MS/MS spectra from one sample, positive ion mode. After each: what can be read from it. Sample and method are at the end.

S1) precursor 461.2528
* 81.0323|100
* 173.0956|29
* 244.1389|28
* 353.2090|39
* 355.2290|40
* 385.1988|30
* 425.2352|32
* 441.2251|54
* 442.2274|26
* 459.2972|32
Tentative composition C26H37O7+. Retention time: 4.4 min.

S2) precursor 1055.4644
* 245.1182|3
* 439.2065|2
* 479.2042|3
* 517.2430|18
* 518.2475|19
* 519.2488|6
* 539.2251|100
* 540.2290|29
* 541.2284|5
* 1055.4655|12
Ion formula C56H72NaO18+; adduct and structure open. Another ion of the same compound would help confirm this. Much of the strong signal is not assigned to this ion. Retention time: 4.3 min.

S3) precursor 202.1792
* 109.0975|2
* 156.1736|4 <C10H22N+>
* 160.9557|1
* 166.0827|2
* 174.1849|20 <C10H24NO+>
* 175.1828|2
* 182.9604|2
* 184.1673|7
* 184.2027|1
* 202.1788|100 <precursor>
Likely formula C11H23NO2 ([M+H]+, ion C11H24NO2+). This scan alone may not settle the call. Retention time: 4.4 min.

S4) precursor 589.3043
* 124.0802|26
* 133.0850|41
* 144.0743|22
* 146.0923|25 <C5H12N3O2+>
* 177.1115|32
* 333.1917|28 <C17H25N4O3+>
* 346.1933|56 <C24H26O2+•>
* 464.2207|70 <C31H30NO3+>
* 465.2289|62
* 589.3037|100 <precursor>
Likely formula C33H40N4O6 ([M+H]+, ion C33H41N4O6+). This scan alone may not settle the call. Retention time: 4.3 min.
Ranked candidates for C33H40N4O6 [M+H]+: 0.27 C=CC1=C(C)C(CC2=NC(=Cc3[nH]c(CC4NC(=O)C(C)=C4CC)c(C)c3CCC(=O)O)C(CCC(=O)O)=C2C)NC1=O; 0.04 CCC1=C(C)C(C=c2[nH]c(=Cc3[nH]c(CC4NC(=O)C(C)=C4CC)c(C)c3CCC(=O)O)c(CCC(=O)O)c2C)=NC1=O; 0.03 CCC1=C(C)C(=O)N=C1C=c1[nH]c(=Cc2[nH]c(CC3NC(=O)C(CC)=C3C)c(C)c2CCC(=O)O)c(CCC(=O)O)c1C; 0.66 none of these

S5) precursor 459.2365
* 81.0331|73 <C5H5O+>
* 95.0478|48
* 215.1063|18 <C14H15O2+>
* 237.1266|15 <C17H17O+>
* 353.2092|22 <C23H29O3+>
* 381.2096|16
* 423.2165|19 <C26H31O5+>
* 439.2095|84
* 440.2149|29
* 441.2257|100 <C26H33O6+>
Likely formula C26H34O7 ([M+H]+, ion C26H35O7+). Retention time: 4.3 min.
Ranked candidates for C26H34O7 [M+H]+: 0.10 C=C1C2CCC3(C)C(c4ccoc4)OC(=O)CC13OC1CC(O)C(C)(C)C(CC(=O)O)C12C (in silico); 0.07 COC(=O)CC1C(C2CCC3(C)C(c4ccoc4)CC(O)C34OC24C)C=CC(=O)OC1(C)C; 0.06 C=C1C2CCC3(C)C(c4ccoc4)OC(=O)CC13OC1CC(O)C(C)(C)C(CC(=O)OC)C12; 0.77 none of these

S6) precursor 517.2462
* 102.0673|29
* 205.1220|26 <C13H17O2+>
* 237.1253|36
* 245.1180|85 <C15H17O3+>
* 283.1313|36 <C18H19O3+>
* 351.1992|34 <C16H31O8+>
* 379.1904|40 <C24H27O4+>
* 421.2036|37
* 439.2092|46 <C26H31O6+>
* 517.2399|100 <precursor>
Likely formula C28H36O9 ([M+H]+, ion C28H37O9+). This scan alone may not settle the call. Retention time: 4.3 min.

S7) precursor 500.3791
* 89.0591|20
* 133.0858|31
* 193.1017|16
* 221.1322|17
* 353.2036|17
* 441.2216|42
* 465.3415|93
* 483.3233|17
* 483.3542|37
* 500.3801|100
Tentative composition C24H54NO9+. This scan alone may not settle the call. Retention time: 4.3 min.

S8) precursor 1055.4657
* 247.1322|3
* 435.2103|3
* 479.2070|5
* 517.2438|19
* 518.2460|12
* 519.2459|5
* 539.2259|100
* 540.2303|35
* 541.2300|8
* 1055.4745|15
Tentative composition C56H72NaO18+. Another ion of the same compound would help confirm this. Much of the strong signal is not assigned to this ion. Retention time: 4.4 min.

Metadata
Species: Homo sapiens
Instrument: maXis
Study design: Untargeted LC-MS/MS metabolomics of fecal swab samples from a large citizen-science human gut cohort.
Clinical group: healthy
Extract: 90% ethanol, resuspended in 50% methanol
Material: feces
Dataset: AmericanGut3K dataset
